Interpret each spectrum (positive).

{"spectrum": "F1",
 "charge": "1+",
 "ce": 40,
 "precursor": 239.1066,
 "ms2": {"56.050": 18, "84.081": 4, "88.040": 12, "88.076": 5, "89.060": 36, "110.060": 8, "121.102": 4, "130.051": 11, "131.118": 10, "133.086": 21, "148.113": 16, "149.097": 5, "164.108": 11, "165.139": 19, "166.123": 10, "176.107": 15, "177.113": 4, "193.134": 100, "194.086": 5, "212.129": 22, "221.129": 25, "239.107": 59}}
Ion formula C8H19N2O4S+; adduct and structure open. The spectrum may be mixed. RT = 4.3 min

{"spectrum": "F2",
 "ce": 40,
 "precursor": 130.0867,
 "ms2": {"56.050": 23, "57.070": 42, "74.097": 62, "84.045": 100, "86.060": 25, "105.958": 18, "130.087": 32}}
Ion C6H12NO2+, likely [M+H]+ of C6H11NO2; structure open. The spectrum may be mixed. RT = 4.3 min.
Annotated peaks: 130.087 = C6H12NO2+ (precursor); 86.060 = C4H8NO+; 84.045 = C4H6NO+; 74.097 = C4H12N+; 57.070 = C4H9+; 56.050 = C3H6N+

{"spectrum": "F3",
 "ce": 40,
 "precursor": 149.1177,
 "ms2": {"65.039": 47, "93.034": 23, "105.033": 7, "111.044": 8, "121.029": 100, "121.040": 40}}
Tentative composition C7H17O3+. The spectrum may be mixed. RT = 4.3 min

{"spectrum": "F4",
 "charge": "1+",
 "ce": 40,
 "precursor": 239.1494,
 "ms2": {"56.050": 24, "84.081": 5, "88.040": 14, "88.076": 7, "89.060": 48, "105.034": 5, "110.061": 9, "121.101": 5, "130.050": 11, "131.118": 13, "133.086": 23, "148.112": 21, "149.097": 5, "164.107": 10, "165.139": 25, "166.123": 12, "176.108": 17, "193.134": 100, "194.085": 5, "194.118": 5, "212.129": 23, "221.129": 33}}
Small ions: 166.123 C10H16NO+, 165.139 C10H17N2+, 164.107 C10H14NO+, 133.086 C6H13O3+, 131.118 C6H15N2O+, 110.061 C6H8NO+, 89.060 C4H9O2+, 88.076 C4H10NO+, 88.040 C3H6NO2+, 84.081 C5H10N+, 56.050 C3H6N+. Often a marker: 133.086 (polyethylene glycol unit), 89.060 (polyethylene glycol unit); isomers are possible. The spectrum may be mixed. RT = 4.3 min

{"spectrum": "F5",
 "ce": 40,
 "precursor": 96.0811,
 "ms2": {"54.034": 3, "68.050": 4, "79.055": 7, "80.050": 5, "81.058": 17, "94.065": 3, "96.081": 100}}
Ion formula C6H10N+; adduct and structure open. A better scan would help confirm this. RT = 4.3 min.
Annotated peaks: 96.081 = C6H10N+ (precursor); 80.050 = C5H6N+; 79.055 = C6H7+; 68.050 = C4H6N+; 54.034 = C3H4N+

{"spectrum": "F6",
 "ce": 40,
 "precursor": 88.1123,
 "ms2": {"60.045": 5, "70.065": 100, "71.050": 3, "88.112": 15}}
Tentative composition C5H14N+. The spectrum may be mixed. RT = 4.3 min

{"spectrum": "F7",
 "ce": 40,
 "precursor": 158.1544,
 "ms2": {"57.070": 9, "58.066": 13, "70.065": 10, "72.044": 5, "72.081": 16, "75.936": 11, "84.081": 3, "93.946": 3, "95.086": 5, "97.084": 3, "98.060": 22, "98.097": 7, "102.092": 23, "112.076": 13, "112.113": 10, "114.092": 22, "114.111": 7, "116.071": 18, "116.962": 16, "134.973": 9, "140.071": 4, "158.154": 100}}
Ion C9H20NO+, likely [M+H]+ of C9H19NO; structure open. The spectrum may be mixed. RT = 4.3 min.
Annotated peaks: 158.154 = C9H20NO+ (precursor); 114.092 = C6H12NO+; 112.113 = C7H14N+; 102.092 = C5H12NO+; 98.097 = C6H12N+; 95.086 = C7H11+; 84.081 = C5H10N+; 72.081 = C4H10N+; 72.044 = C3H6NO+; 70.065 = C4H8N+; 58.066 = C3H8N+; 57.070 = C4H9+

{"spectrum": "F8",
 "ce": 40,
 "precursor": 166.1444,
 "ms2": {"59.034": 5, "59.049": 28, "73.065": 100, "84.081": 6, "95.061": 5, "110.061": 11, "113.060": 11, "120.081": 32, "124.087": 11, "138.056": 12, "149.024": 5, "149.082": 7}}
Ion C7H20NO3+, likely [M+NH4]+ of C7H16O3; structure open. Likely class: Organooxygen compounds. RT = 4.3 min.
Annotated peaks: 73.065 = C4H9O+; 59.049 = C3H7O+
Chance of each structure for C7H16O3 [M+NH4]+: 0.09 1-(1-methoxypropan-2-yloxy)propan-2-ol, COCC(C)OCC(C)O; 0.04 1-(2-methoxypropoxy)propan-2-ol, COC(C)COCC(C)O; 0.04 2-(1-methoxypropan-2-yloxy)propan-1-ol, COCC(C)OC(C)CO; 0.03 1-ethoxy-2-(2-methoxyethoxy)ethane, CCOCCOCCOC; 0.80 not listed

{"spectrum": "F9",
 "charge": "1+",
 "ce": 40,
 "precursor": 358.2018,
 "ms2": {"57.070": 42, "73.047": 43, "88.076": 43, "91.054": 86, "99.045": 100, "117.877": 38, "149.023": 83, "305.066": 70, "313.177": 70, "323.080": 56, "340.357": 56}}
Tentative composition C21H28NO4+. RT = 4.3 min.
Annotated peaks: 149.023 = C8H5O3+; 99.045 = C5H7O2+; 91.054 = C7H7+; 88.076 = C4H10NO+; 57.070 = C4H9+

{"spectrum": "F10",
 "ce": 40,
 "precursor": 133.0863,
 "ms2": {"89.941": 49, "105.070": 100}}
Tentative composition C6H13O3+. A better scan would help confirm this. RT = 4.3 min

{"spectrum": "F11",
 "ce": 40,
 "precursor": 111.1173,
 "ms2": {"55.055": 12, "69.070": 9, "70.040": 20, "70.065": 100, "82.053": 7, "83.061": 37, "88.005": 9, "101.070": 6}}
Small ions: 69.070 C5H9+, 55.055 C4H7+. The spectrum may be mixed. RT = 4.3 min

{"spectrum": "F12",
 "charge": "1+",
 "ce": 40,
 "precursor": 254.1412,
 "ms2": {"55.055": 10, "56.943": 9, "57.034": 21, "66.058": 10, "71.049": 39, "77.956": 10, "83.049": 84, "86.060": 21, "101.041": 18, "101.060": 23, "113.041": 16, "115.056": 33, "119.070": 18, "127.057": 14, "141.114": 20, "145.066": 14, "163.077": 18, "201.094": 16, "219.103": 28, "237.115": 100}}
Neutral losses: NH3 to 237.115, H2O + NH3 to 219.103, C3H9NO2 to 163.077. Small ions: 119.070 C5H11O3+, 101.060 C5H9O2+, 55.055 C4H7+. RT = 4.3 min

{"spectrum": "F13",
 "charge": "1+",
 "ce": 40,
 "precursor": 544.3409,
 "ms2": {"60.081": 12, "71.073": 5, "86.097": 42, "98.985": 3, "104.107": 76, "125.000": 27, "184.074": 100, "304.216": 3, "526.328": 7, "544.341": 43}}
A weak lead: LPC 20:4, C28H50NO7P, [M+H]+. RT = 4.3 min.
Annotated peaks: 544.341 = C28H51NO7P+ (precursor); 184.074 = C5H15NO4P+; 125.000 = C2H6O4P+; 104.107 = C5H14NO+; 86.097 = C5H12N+; 60.081 = C3H10N+

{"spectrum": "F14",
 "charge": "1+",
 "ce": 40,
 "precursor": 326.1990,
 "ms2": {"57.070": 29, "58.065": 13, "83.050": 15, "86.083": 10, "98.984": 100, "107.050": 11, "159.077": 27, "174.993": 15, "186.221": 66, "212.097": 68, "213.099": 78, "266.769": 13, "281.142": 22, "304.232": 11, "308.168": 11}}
Small ions: 107.050 C7H7O+, 83.050 C5H7O+, 58.065 C3H8N+, 57.070 C4H9+. The spectrum may be mixed. RT = 4.3 min

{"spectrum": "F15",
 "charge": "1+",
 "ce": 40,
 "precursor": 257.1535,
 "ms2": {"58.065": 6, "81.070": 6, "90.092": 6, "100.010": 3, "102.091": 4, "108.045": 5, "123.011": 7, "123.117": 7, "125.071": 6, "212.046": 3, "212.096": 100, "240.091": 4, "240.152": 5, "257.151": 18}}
Neutral losses: C2H7N to 212.096. Small ions: 123.117 C9H15+, 90.092 C4H12NO+, 81.070 C6H9+, 58.065 C3H8N+. RT = 4.3 min

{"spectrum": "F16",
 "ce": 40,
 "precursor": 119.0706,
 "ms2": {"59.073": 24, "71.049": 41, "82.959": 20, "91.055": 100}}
Tentative composition C5H11O3+. RT = 4.3 min

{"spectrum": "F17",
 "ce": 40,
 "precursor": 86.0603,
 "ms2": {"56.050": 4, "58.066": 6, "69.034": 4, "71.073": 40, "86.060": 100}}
Tentative composition C4H8NO+. RT = 4.3 min

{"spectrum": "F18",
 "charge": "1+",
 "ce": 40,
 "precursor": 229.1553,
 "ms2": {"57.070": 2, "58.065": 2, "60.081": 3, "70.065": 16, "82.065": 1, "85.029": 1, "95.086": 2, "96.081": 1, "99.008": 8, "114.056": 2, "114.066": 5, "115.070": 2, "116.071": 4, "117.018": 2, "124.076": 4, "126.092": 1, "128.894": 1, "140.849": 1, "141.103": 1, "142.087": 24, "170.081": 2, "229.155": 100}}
Tentatively Tmap, CC(C(=O)N1CCCC1C(=O)[O-])[N+](C)(C)C (C11H21N2O3, [M]+). RT = 4.3 min.
Annotated peaks: 229.155 = C11H21N2O3+ (precursor); 170.081 = C8H12NO3+; 142.087 = C7H12NO2+; 141.103 = C7H13N2O+; 126.092 = C7H12NO+; 124.076 = C7H10NO+; 116.071 = C5H10NO2+; 114.056 = C5H8NO2+; 99.008 = C4H3O3+; 96.081 = C6H10N+; 95.086 = C7H11+; 85.029 = C4H5O2+; 82.065 = C5H8N+; 70.065 = C4H8N+; 60.081 = C3H10N+; 58.065 = C3H8N+; 57.070 = C4H9+
Chance of each structure for C11H20N2O3 [M]+: 0.66 Tmap, CC(C(=O)N1CCCC1C(=O)[O-])[N+](C)(C)C; 0.34 not listed

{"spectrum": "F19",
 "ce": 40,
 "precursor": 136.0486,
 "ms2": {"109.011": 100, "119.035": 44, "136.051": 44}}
Tentative composition C4H7N3NaO+. Another ion of the same compound would help confirm this. The spectrum may be mixed. RT = 4.3 min

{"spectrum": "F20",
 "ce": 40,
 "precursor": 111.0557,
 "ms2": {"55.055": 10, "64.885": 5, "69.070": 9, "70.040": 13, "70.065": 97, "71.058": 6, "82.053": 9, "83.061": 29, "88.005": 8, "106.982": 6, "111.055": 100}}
Neutral losses: CO to 83.061. Small ions: 83.061 C4H7N2+, 70.040 C2H4N3+, 55.055 C4H7+. The spectrum may be mixed. RT = 4.4 min

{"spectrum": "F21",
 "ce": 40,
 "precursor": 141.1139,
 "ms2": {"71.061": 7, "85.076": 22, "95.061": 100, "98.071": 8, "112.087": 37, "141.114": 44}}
Tentatively Methenamine, C1N2CN3CN1CN(C2)C3 (C6H12N4, [M+H]+). The spectrum may be mixed. RT = 4.4 min.
Annotated peaks: 141.114 = C6H13N4+ (precursor); 112.087 = C5H10N3+; 98.071 = C4H8N3+; 95.061 = C5H7N2+; 85.076 = C4H9N2+; 71.061 = C3H7N2+
Chance of each structure for C6H12N4 [M+H]+: 0.65 Methenamine, C1N2CN3CN1CN(C2)C3; 0.11 1,3,5,7-tetrazatricyclo[5.1.1.13,5]decane, C1N2CN1CN1CN(C1)C2; 0.05 1,2,3,4,5,6,7,8-octahydropyrazino[2,3-b]pyrazine, C1CNC2=C(N1)NCCN2; 0.05 1,3,5-triazatricyclo[3.3.1.03,7]nonan-7-amine, NC12CN3CN(CN1C3)C2; 0.14 not listed

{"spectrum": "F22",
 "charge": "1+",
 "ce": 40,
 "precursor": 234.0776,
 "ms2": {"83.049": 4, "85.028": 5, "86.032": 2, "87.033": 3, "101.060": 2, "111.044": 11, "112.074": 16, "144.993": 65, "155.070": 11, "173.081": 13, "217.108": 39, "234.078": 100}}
Ion C7H17NNaO4S+, likely [M+Na]+ of C7H17NO4S; structure open. RT = 4.4 min.
Annotated peaks: 234.078 = C7H17NNaO4S+ (precursor); 144.993 = C3H6NaO3S+; 112.074 = C4H11NNaO+; 111.044 = C6H7O2+; 85.028 = C4H5O2+; 83.049 = C5H7O+
Chance of each structure for C7H17NO4S [M+Na]+: 0.35 C[N+](C)(CCO)CCCS(=O)(=O)[O-]; 0.65 not listed

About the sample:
MS platform: Thermo Q Exactive HF-X Orbitrap
Run type: pooled QC
Method: positive ion data-dependent MS/MS
Sample: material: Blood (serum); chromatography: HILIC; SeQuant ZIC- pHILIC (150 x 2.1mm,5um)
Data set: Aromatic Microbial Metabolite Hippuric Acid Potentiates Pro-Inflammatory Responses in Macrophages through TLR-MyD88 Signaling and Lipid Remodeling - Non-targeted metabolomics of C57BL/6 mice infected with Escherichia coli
